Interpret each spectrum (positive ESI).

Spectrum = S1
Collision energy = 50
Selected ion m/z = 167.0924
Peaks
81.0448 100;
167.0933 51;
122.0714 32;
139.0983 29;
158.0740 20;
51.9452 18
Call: C7H11N4O+; most likely C7H10N4O as [M+H]+. No structure assigned. (p = 0.88). RT = 2.8 min.
Candidates for C7H10N4O [M+H]+, with the chance of each: 4-amino-5-formamidomethyl-2-methylpyrimidine, Cc1ncc(CNC=O)c(N)n1 (41%); Cc1cnc(CNC=O)nc1N (in silico) (7%); 4-amino-6-(aminomethyl)-2-methylpyrimidine-5-carbaldehyde, Cc1nc(N)c(C=O)c(CN)n1 (3%); none of these (49%)
Assigned peaks: 167.0933: C7H11N4O+ (precursor); 139.0983: C6H11N4+ (CO lost); 122.0714: C6H8N3+ (CH3NO lost); 81.0448: C4H5N2+ (C3H6N2O lost)

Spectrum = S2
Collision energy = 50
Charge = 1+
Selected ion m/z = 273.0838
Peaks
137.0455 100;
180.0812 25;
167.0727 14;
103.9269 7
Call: Best ion formula, uncertain: C10H9N8O2+. (p = 0.89). RT = 2.8 min.
Assigned peaks: 137.0455: C5H5N4O+ (C5H4N4O lost)

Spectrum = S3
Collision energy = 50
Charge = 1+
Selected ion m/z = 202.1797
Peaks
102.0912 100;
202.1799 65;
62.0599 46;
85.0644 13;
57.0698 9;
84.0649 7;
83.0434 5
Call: [M+H]+ of C11H23NO2, probably 4-Hydroxy-1-(2-hydroxyethyl)-2,2,6,6-tetramethylpiperidine, CC1(C)CC(O)CC(C)(C)N1CCO. Likely class: Piperidines. (p = 0.78). RT = 2.8 min.
Candidates for C11H23NO2 [M+H]+, with the chance of each: 4-Hydroxy-1-(2-hydroxyethyl)-2,2,6,6-tetramethylpiperidine, CC1(C)CC(O)CC(C)(C)N1CCO (78%); 1-(2-hydroxyethyl)-2,2,5,6-tetramethylpiperidin-4-ol, CC1C(O)CC(C)(C)N(CCO)C1C (4%); 1-(2-hydroxyethyl)-2,2,5,5-tetramethylpiperidin-4-ol, CC1(C)CN(CCO)C(C)(C)CC1O (4%); none of these (14%)
Assigned peaks: 202.1799: C11H24NO2+ (precursor); 102.0912: C5H12NO+ (C6H12O lost); 85.0644: C5H9O+ (C6H15NO lost); 62.0599: C2H8NO+ (C9H16O lost); 57.0698: C4H9+ (C7H15NO2 lost)

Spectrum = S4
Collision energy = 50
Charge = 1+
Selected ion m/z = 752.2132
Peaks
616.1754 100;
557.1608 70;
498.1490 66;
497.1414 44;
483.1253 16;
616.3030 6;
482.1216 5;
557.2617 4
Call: Candidate ion formulas, none certain: C32H38N3O18+, score 0.44. RT = 2.8 min

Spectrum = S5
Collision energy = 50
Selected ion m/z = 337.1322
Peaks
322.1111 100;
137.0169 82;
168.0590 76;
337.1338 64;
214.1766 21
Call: Best ion formula, uncertain: C15H21N4O3S+. (p = 0.69). RT = 2.8 min.
Assigned peaks: 337.1338: C15H21N4O3S+ (precursor); 168.0590: C7H10N3S+ (C8H11NO3 lost); 137.0169: C6H5N2S+

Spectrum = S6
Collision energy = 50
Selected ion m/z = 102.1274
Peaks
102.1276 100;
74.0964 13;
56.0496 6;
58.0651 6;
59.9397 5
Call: C6H16N+; most likely C6H15N as [M+H]+. No structure assigned. Likely class: Organonitrogen compounds. (p = 0.83). RT = 2.8 min.
Candidates for C6H15N [M+H]+, with the chance of each: Triethylamine, CCN(CC)CC (41%); hexylamine, CCCCCCN (15%); methanidyl(pentan-2-yl)azanium, [CH2-][NH2+]C(C)CCC (4%); none of these (40%)
Assigned peaks: 102.1276: C6H16N+ (precursor); 74.0964: C4H12N+ (C2H4 lost); 58.0651: C3H8N+ (C3H8 lost)

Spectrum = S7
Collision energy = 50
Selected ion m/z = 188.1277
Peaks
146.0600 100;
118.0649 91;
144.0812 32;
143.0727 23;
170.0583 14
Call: The ion is C9H18NO3+. This scan alone may not settle the call. Some main peaks are unassigned, so the spectrum may be mixed. The spectrum may be mixed. RT = 2.8 min

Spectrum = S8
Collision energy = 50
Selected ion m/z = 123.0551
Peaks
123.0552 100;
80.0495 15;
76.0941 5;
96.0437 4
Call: Tentatively Nicotinamide, NC(=O)c1cccnc1 (C6H6N2O, [M+H]+). (p = 0.51). RT = 2.8 min.
Candidates for C6H6N2O [M+H]+, with the chance of each: Nicotinamide, NC(=O)c1cccnc1 (51%); Isonicotinamide, NC(=O)c1ccncc1 (17%); none of these (32%)
Assigned peaks: 123.0552: C6H7N2O+ (precursor); 96.0437: C5H6NO+ (HCN lost); 80.0495: C5H6N+ (HNCO lost)

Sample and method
Acquired on: Thermo Orbitrap Exploris 240
Run type: pooled QC
Sample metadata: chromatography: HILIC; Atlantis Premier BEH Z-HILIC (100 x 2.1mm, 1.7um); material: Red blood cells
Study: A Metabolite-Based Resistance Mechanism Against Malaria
